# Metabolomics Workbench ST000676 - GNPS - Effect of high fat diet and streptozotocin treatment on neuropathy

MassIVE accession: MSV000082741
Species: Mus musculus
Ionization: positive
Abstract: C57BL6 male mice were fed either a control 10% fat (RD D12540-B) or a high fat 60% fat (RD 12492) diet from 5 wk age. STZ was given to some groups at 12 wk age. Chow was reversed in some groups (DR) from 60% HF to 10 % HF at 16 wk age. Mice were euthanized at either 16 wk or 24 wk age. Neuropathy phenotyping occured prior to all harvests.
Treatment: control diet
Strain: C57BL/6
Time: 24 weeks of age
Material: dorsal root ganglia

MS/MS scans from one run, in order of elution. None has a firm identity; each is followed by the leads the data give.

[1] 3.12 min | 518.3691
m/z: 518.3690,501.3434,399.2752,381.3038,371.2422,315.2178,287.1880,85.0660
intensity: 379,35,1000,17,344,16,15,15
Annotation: Tentatively 2,3-diacetyloxypropyl 12-acetyloxyoctadecanoate, CCCCCCC(CCCCCCCCCCC(=O)OCC(COC(C)=O)OC(C)=O)OC(C)=O or a related isomer (C27H48O8, [M+NH4]+). A better scan would help confirm this.
Candidates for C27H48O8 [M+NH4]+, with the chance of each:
- 0.32 2,3-diacetyloxypropyl 12-acetyloxyoctadecanoate, CCCCCCC(CCCCCCCCCCC(=O)OCC(COC(C)=O)OC(C)=O)OC(C)=O
- 0.06 1,3-diacetyloxypropan-2-yl 12-acetyloxyoctadecanoate, CCCCCCC(CCCCCCCCCCC(=O)OC(COC(C)=O)COC(C)=O)OC(C)=O
- 0.03 2,3-diacetyloxypropyl 10-acetyloxyoctadecanoate, CCCCCCCCC(CCCCCCCCC(=O)OCC(COC(C)=O)OC(C)=O)OC(C)=O
- 0.59 something else
Peaks:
- m/z 371.2422 C20H35O6+ (C7H17NO2 lost)
- m/z 399.2752 C22H39O6+ (C5H13NO2 lost)
- m/z 518.3690 C27H52NO8+ (precursor)

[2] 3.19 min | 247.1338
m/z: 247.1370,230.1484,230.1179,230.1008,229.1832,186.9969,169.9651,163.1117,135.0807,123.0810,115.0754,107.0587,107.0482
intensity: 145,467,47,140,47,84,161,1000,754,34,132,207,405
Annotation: Ion C15H19O3+, likely [M+H]+ of C15H18O3; structure open. A better scan would help confirm this.
Peaks:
- m/z 107.0482 C7H7O+ (C8H12O2 lost)
- m/z 115.0754 C6H11O2+ (C9H8O lost)
- m/z 135.0807 C9H11O+ (C6H8O2 lost)
- m/z 163.1117 C11H15O+ (C4H4O2 lost)

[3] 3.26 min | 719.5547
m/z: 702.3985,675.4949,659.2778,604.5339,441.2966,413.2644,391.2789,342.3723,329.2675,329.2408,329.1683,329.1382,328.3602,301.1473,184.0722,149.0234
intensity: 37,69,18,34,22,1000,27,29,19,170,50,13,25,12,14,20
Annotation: Formula candidates: C40H76N2NaO7+ (87% of fragment height). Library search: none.

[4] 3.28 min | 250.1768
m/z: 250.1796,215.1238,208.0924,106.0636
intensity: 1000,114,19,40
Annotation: Composition C13H25NNaO2+; not identified further. Another ion of the same compound would help confirm this.

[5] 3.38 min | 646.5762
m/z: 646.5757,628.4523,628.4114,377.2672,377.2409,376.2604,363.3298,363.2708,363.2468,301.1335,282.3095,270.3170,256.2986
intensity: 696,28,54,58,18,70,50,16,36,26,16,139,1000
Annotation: Formula candidates: C41H76NO4+ (58% of fragment height). Assuming C41H76NO4+: main product ions: 377.2672 C23H37O4+, 270.3170 C18H40N+, 256.2986 C17H38N+. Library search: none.

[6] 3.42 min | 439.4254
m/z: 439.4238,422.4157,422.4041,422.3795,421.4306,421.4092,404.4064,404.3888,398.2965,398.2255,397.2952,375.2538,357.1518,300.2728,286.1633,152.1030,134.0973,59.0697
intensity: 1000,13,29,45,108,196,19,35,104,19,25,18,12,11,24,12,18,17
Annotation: Precursor loses H2O + NH3 to 404.3888. By mass alone: 134.0973 C9H12N+. No confident formula. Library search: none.

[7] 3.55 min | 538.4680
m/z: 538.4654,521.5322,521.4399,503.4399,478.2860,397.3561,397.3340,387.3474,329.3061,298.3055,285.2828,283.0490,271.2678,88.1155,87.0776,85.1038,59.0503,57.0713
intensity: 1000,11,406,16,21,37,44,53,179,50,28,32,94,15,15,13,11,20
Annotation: Precursor loses NH3 to 521.4399. No confident formula. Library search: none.

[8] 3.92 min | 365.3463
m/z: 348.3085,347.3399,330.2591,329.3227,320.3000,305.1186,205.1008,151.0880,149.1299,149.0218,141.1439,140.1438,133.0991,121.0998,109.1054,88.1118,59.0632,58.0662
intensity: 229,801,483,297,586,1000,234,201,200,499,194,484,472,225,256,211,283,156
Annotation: By mass alone: 140.1438 C9H18N+, 88.1118 C5H14N+, 58.0662 C3H8N+. No confident formula. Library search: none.
